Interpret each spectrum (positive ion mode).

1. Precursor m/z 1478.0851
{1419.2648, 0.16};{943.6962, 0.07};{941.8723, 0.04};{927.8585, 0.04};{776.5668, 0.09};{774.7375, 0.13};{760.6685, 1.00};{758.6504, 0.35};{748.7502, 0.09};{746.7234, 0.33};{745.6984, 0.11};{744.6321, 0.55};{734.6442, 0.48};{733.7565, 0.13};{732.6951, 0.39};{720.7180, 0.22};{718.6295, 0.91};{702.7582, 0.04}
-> Ion formula probably C82H156N2NaO14P2+. Another ion of the same compound would help confirm this. Some main peaks are unassigned, so the spectrum may be mixed. Retention 57.7 min.

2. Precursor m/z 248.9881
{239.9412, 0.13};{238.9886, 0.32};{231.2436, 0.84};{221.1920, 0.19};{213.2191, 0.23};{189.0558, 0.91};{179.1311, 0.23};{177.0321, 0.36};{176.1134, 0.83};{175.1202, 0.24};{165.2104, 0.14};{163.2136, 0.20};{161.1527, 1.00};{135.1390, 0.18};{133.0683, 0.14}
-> Reads as inorganic or metal-containing ion. A better scan would help confirm this. Retention 55.6 min.

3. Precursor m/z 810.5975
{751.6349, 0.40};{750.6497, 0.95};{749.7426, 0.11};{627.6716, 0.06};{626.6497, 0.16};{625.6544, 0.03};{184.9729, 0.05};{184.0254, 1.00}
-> Ion formula probably C46H85NO8P+. A better scan would help confirm this. Retention 57.3 min.

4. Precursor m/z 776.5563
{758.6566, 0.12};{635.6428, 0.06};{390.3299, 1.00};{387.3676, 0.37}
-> Ion formula probably C45H79NO7P+. A better scan would help confirm this. Retention 56.0 min.

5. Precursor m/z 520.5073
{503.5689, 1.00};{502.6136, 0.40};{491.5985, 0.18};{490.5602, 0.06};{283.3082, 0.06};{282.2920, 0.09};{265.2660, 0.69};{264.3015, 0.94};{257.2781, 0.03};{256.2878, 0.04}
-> The ion is C34H66NO2+. A better scan would help confirm this. Some main peaks are unassigned, so the spectrum may be mixed. Retention 55.9 min.

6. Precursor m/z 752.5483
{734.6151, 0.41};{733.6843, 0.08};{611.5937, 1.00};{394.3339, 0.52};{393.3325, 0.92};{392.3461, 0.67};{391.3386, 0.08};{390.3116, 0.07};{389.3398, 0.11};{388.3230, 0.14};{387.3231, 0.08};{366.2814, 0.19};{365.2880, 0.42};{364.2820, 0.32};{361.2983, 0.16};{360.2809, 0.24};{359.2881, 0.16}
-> Ion formula probably C43H77NO7P+. The selected precursor is its M+2 isotope peak. Retention 56.6 min.

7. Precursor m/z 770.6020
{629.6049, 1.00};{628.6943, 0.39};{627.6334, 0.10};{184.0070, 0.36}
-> Ion formula probably C44H85NO7P+. A better scan would help confirm this. Retention 56.7 min.

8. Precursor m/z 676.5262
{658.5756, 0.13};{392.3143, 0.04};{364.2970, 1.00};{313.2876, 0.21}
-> Lipid PE O-32:1 (C37H74NO7P, [M+H]+); chains and positions are not fixed. A better scan would help confirm this. Retention 57.5 min.
Peak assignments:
313.2876 C23H37+
364.2970 C19H43NO3P+

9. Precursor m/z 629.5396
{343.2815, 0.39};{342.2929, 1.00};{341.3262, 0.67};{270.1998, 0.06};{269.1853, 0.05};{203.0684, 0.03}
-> Ion formula probably C41H71O4+. The selected precursor is its M+2 isotope peak. Retention 56.9 min.

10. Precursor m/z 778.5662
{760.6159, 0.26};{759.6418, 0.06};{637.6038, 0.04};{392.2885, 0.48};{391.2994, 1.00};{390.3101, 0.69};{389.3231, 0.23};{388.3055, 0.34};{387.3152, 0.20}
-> Ion formula probably C45H79NO7P+. The selected precursor is its M+2 isotope peak. Retention 56.1 min.

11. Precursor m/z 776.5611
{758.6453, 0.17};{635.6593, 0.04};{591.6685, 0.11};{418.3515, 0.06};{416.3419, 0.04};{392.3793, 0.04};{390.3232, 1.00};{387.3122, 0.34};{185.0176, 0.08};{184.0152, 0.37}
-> Ion formula probably C45H79NO7P+. A better scan would help confirm this. Retention 57.1 min.

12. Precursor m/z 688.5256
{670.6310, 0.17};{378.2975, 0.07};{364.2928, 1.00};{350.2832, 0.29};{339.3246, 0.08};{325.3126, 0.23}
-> The ion is C38H75NO7P+. A better scan would help confirm this. Some main peaks are unassigned, so the spectrum may be mixed. Retention 56.5 min.

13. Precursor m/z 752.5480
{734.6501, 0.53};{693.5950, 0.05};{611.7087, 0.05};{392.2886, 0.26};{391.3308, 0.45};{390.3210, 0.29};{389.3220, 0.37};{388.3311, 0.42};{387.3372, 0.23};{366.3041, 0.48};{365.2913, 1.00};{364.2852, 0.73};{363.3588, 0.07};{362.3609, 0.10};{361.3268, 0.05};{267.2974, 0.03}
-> Tentatively the lipid PE 38:4 (C43H78NO8P, [M+H-H2O]+). The selected precursor is its M+2 isotope peak. Retention 55.6 min.

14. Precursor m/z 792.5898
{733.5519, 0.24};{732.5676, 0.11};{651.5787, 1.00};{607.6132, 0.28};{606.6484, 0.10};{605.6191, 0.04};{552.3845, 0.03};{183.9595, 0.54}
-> Ion formula probably C46H83NO7P+. A better scan would help confirm this. Retention 56.0 min.

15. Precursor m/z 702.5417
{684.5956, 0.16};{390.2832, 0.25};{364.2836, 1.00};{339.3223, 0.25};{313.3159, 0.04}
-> The ion is C39H77NO7P+. Class: Glycerophospholipids. A better scan would help confirm this. Retention 57.6 min.
Peak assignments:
364.2836 C22H38NO3+

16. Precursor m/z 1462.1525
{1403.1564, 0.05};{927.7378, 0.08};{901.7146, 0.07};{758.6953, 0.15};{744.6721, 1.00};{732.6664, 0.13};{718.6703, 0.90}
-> Ion formula probably C80H164N2NaO14P2+. Another ion of the same compound would help confirm this. Some main peaks are unassigned, so the spectrum may be mixed. Retention 57.4 min.

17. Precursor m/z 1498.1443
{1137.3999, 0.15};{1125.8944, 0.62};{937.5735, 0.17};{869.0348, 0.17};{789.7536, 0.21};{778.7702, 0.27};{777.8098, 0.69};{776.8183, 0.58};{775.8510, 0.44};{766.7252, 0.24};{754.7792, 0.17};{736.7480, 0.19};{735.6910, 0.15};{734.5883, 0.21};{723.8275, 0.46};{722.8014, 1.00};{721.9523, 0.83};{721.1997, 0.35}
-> Ion formula probably C82H164NO17P2+. The selected precursor is its M+1 isotope peak. Retention 57.6 min.

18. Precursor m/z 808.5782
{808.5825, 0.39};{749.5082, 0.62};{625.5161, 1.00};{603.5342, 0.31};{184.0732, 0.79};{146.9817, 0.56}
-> Ion formula probably C44H84NNaO8P+. Retention 57.0 min.
Peak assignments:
146.9817 C2H5NaO4P+
603.5342 C39H71O4+
749.5082 C41H75NaO8P+ loss of C3H9N
808.5825 precursor

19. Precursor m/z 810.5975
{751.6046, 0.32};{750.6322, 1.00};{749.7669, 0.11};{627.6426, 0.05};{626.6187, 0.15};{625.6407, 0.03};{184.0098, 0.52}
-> Ion formula probably C46H85NO8P+. Some main peaks are unassigned, so the spectrum may be mixed. Retention 56.3 min.

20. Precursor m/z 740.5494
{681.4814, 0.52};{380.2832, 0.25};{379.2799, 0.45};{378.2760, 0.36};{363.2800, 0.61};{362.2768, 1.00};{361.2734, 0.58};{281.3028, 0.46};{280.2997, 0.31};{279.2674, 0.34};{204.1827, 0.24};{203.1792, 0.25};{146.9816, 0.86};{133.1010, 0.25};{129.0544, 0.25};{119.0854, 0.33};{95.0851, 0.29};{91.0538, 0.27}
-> Fragments with one fitting formula: 133.1010 C10H13+, 129.0544 C6H9O3+, 119.0854 C9H11+, 95.0851 C7H11+, 91.0538 C7H7+. No formula scored well. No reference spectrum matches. Retention 57.0 min.

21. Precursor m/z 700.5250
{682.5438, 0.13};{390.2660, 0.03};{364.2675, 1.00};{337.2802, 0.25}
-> The ion is C39H75NO7P+. A better scan would help confirm this. Retention 55.7 min.

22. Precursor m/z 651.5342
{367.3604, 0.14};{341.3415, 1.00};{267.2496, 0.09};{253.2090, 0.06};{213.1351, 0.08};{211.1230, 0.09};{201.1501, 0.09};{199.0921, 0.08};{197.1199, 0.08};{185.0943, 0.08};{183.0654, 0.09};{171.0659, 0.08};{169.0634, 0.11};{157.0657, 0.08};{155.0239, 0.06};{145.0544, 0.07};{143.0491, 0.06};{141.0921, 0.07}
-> Likely formula C43H72O5 ([M+H-H2O]+, ion C43H71O4+). Class: Glycerolipids. A better scan would help confirm this. Retention 56.3 min.
Peak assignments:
143.0491 C10H7O+
171.0659 C8H11O4+
183.0654 C9H11O4+
341.3415 C22H45O2+

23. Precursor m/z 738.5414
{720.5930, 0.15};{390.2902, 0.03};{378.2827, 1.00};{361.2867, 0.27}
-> Ion formula probably C42H77NO7P+. Retention 56.4 min.

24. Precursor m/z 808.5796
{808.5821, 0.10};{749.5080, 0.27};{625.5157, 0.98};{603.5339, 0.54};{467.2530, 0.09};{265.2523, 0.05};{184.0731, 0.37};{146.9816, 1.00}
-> Ion formula probably C44H84NNaO8P+. Retention 56.0 min.
Peak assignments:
146.9816 C2H5NaO4P+
265.2523 C18H33O+
467.2530 C23H41NaO6P+
603.5339 C39H71O4+
749.5080 C41H75NaO8P+ loss of C3H9N
808.5821 precursor

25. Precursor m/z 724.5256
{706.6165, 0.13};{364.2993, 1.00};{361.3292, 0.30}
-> Likely the lipid PE 36:3 (C41H76NO8P, [M+H-H2O]+). A better scan would help confirm this. Retention 55.9 min.
Peak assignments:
361.3292 C21H45O4+
364.2993 C26H38N+

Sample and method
Organism: Homo sapiens
Acquired on: LTQ Orbitrap Velos
Treatment: icMERS-CoV infection
Method: lipidomics, positive mode
Time: 0 hours
Material: Calu-3 2B4 cells
Study: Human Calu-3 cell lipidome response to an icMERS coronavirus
